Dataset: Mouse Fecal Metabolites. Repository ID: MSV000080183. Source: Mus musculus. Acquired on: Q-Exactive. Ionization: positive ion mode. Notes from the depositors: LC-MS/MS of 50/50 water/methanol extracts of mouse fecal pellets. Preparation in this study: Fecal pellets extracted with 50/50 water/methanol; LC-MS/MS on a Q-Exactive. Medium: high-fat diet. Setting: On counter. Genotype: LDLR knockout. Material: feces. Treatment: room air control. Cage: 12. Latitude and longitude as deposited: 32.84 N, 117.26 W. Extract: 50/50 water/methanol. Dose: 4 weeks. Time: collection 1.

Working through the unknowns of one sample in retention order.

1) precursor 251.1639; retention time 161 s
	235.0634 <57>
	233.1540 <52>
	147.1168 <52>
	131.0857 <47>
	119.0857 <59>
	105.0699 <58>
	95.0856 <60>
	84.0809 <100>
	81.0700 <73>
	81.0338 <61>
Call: Neutral losses: H2O to 233.1540. Small ions: 147.1168 C11H15+, 131.0857 C10H11+, 119.0857 C9H11+, 105.0699 C8H9+, 95.0856 C7H11+, 84.0809 C5H10N+, 81.0700 C6H9+. Often a marker: 84.0809 (lysine or pipecolate immonium); isomers are possible. Formula: undetermined. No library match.

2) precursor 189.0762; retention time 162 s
	171.0651 <4> "C8H11O4+ loss of H2O"
	167.9772 <7>
	162.0549 <17>
	129.0548 <18> "C6H9O3+ loss of C2H4O2"
	127.0390 <8> "C6H7O3+ loss of C2H6O2"
	111.0454 <12>
	86.0318 <5>
	85.0285 <100> "C4H5O2+"
	83.0492 <11> "C5H7O+"
Call: Tentative composition C8H13O5+. Estimated probability 0.77.
Candidates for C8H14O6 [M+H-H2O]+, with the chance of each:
  2-O-acetyl-rhamnose, CC(=O)OC1C(O)OC(C)C(O)C1O (0.15)
  other (0.85)

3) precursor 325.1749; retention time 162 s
	244.0423 <21>
	183.0875 <8>
	182.0814 <66> "C9H12NO3+"
	165.0743 <9>
	164.0706 <100> "C9H10NO2+"
	136.0759 <13> "C8H10NO+"
	126.0916 <6> "C7H12NO+"
	86.0965 <9> "C5H12N+"
	84.0809 <9> "C5H10N+"
	72.0810 <6> "C4H10N+"
Call: Tentative composition C16H25N2O5+. The call may need more than this one scan. Estimated probability 0.59.

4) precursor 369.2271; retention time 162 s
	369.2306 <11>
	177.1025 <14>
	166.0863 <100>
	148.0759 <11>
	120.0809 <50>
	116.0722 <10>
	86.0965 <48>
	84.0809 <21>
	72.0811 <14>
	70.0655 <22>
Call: Small ions: 120.0809 C8H10N+, 86.0965 C5H12N+, 84.0809 C5H10N+, 72.0811 C4H10N+, 70.0655 C4H8N+. Often a marker: 120.0809 (phenylalanine immonium), 86.0965 (leucine or isoleucine immonium), 84.0809 (lysine or pipecolate immonium); isomers are possible. Formula: undetermined. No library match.

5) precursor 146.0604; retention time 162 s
	146.0602 <40> "C9H8NO+ (precursor)"
	130.0865 <5>
	123.9645 <8>
	122.0194 <4>
	119.0687 <10>
	118.0652 <100> "C8H8N+ loss of CO"
	100.1121 <4>
	99.0440 <7>
	91.0542 <5> "C7H7+ loss of C2HNO"
	84.0809 <13>
Call: Ion formula C9H8NO+; adduct and structure open. Likely class: Indoles and derivatives. This scan alone may not settle the call. Estimated probability 0.95.

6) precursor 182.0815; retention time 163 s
	165.0747 <11>
	164.0705 <100> "C9H10NO2+ loss of H2O"
	159.9693 <18>
	158.0967 <11>
	141.9589 <9>
	137.0797 <9>
	136.0759 <88> "C8H10NO+ loss of CH2O2"
	131.9745 <37>
	113.9638 <66>
	72.9381 <7>
Call: Likely formula C9H11NO3 ([M+H]+, ion C9H12NO3+). Estimated probability 0.89.

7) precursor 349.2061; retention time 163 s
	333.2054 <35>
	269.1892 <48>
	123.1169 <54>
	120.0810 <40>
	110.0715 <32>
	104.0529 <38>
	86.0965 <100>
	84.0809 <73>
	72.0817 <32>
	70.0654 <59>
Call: Small ions: 123.1169 C9H15+, 120.0810 C8H10N+, 86.0965 C5H12N+, 84.0809 C5H10N+, 72.0817 C4H10N+, 70.0654 C4H8N+. Often a marker: 120.0810 (phenylalanine immonium), 86.0965 (leucine or isoleucine immonium), 84.0809 (lysine or pipecolate immonium); isomers are possible. Formula: undetermined. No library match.

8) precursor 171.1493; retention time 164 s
	171.1493 <100> "C9H19N2O+ (precursor)"
	150.0143 <36>
	148.9772 <20>
	148.1123 <39>
	129.0548 <19>
	122.0193 <18>
	111.0442 <27>
	89.0710 <91> "C3H9N2O+ loss of C6H10"
	83.0856 <20> "C6H11+ loss of C3H8N2O"
	72.0447 <56> "C3H6NO+ loss of C6H13N"
Call: Tentatively 3-Cyclohexyl-1,1-dimethylurea, CN(C)C(=O)NC1CCCCC1 (C9H18N2O, [M+H]+). Estimated probability 0.60.
Candidates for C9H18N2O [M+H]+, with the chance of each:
  3-Cyclohexyl-1,1-dimethylurea, CN(C)C(=O)NC1CCCCC1 (0.60)
  other (0.40)

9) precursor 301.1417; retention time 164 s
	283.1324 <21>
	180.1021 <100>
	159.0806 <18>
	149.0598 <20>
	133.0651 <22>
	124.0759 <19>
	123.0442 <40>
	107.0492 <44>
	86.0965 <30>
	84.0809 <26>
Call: Neutral losses: H2O to 283.1324. Small ions: 86.0965 C5H12N+, 84.0809 C5H10N+. Often a marker: 86.0965 (leucine or isoleucine immonium), 84.0809 (lysine or pipecolate immonium); isomers are possible. Formula: undetermined. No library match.

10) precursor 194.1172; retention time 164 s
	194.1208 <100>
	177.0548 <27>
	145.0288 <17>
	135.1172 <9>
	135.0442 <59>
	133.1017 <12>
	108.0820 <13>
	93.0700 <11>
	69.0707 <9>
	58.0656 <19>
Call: Neutral losses: C3H9N to 135.0442. Small ions: 135.1172 C10H15+, 133.1017 C10H13+, 108.0820 C7H10N+, 93.0700 C7H9+, 69.0707 C5H9+, 58.0656 C3H8N+. Formula: undetermined. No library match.

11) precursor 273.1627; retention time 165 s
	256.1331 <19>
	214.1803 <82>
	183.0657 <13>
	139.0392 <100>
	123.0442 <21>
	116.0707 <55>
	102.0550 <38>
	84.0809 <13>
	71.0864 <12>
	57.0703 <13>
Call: Small ions: 116.0707 C5H10NO2+, 102.0550 C4H8NO2+, 84.0809 C5H10N+, 71.0864 C5H11+, 57.0703 C4H9+. Formula: undetermined. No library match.

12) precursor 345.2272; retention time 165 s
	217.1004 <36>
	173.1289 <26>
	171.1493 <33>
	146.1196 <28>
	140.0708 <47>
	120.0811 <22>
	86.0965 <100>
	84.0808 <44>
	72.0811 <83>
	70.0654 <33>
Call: Small ions: 120.0811 C8H10N+, 86.0965 C5H12N+, 84.0808 C5H10N+, 72.0811 C4H10N+, 70.0654 C4H8N+. Often a marker: 120.0811 (phenylalanine immonium), 86.0965 (leucine or isoleucine immonium), 84.0808 (lysine or pipecolate immonium); isomers are possible. Formula: undetermined. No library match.

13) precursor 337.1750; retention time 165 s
	183.0849 <11>
	182.0814 <96> "C9H12NO3+"
	165.0742 <13>
	164.0705 <100> "C9H10NO2+"
	146.0274 <5>
	136.0759 <10> "C8H10NO+"
	124.0760 <11> "C7H10NO+"
	86.0966 <7> "C5H12N+"
	84.0809 <7> "C5H10N+"
Call: Likely formula C17H24N2O5 ([M+H]+, ion C17H25N2O5+). This scan alone may not settle the call. Estimated probability 0.80.

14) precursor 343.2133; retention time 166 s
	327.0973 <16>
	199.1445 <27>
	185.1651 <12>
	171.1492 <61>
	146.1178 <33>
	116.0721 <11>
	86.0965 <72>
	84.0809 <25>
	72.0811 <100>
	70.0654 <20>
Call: Small ions: 86.0965 C5H12N+, 84.0809 C5H10N+, 72.0811 C4H10N+, 70.0654 C4H8N+. Often a marker: 86.0965 (leucine or isoleucine immonium), 84.0809 (lysine or pipecolate immonium), 70.0654 (proline immonium); isomers are possible. Ranked ion formulas (unconfirmed): C19H27N4O2+ 0.09. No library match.

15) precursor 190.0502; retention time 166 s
	190.0501 <73> "C10H8NO3+ (precursor)"
	163.0585 <11>
	162.0550 <100> "C9H8NO2+ loss of CO"
	85.0285 <5> "C4H5O2+"
Call: [M+H]+ of C10H7NO3, probably Kynurenic acid, O=C(O)c1cc(=O)c2ccccc2[nH]1. Likely class: Quinolines and derivatives. Estimated probability 0.78.
Candidates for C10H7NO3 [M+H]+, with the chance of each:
  Kynurenic acid, O=C(O)c1cc(=O)c2ccccc2[nH]1 (0.78)
  8-hydroxy-2-quinolinecarboxylic acid, O=C(O)c1ccc2cccc(O)c2n1 (0.05)
  other (0.17)
